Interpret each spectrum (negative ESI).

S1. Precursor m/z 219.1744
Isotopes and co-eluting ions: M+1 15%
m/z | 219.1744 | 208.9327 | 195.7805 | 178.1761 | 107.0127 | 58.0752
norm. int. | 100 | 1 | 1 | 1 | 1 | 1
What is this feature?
Ion formula probably C15H23O-. Observed at 989 s. Energy setting: 35.

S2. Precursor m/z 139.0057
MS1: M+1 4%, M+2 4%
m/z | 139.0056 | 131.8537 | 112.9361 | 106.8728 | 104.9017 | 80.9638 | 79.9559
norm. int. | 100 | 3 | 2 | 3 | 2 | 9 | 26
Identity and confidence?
Reads as inorganic or metal-containing ion. Observed at 989 s. Energy setting: 35.

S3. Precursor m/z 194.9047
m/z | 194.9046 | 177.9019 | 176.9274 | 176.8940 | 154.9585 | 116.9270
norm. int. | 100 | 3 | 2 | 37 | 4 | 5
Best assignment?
Reads as inorganic or metal-containing ion. Observed at 996 s. Energy setting: 35.

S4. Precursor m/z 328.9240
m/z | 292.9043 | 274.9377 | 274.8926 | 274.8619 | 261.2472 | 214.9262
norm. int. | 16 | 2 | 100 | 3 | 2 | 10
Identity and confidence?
Reads as inorganic or metal-containing ion. Observed at 996 s. Energy setting: 40.

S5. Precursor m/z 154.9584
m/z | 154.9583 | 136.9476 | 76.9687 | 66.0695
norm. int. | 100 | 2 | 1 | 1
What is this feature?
Reads as inorganic or metal-containing ion. This scan alone may not settle the call. Observed at 1002 s. Energy setting: 35.

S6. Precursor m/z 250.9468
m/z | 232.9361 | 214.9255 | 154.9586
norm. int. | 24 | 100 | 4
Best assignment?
Reads as inorganic or metal-containing ion. Observed at 1009 s. Energy setting: 35.

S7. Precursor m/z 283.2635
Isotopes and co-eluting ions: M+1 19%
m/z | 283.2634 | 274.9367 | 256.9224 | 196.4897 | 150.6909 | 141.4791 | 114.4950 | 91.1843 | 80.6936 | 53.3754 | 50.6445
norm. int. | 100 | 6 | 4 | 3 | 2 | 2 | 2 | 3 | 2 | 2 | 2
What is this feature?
The ion is C18H35O2-. This scan alone may not settle the call. Observed at 1012 s. Energy setting: 35.

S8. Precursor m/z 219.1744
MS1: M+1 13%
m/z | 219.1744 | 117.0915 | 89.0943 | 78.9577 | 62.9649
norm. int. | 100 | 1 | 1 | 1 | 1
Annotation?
Ion formula probably C15H23O-. Observed at 1016 s. Energy setting: 35.

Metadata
Organism: Mus musculus
Mass spectrometer: Thermo Q Exactive Orbitrap
Genotype: wild type
Material: placenta
Method: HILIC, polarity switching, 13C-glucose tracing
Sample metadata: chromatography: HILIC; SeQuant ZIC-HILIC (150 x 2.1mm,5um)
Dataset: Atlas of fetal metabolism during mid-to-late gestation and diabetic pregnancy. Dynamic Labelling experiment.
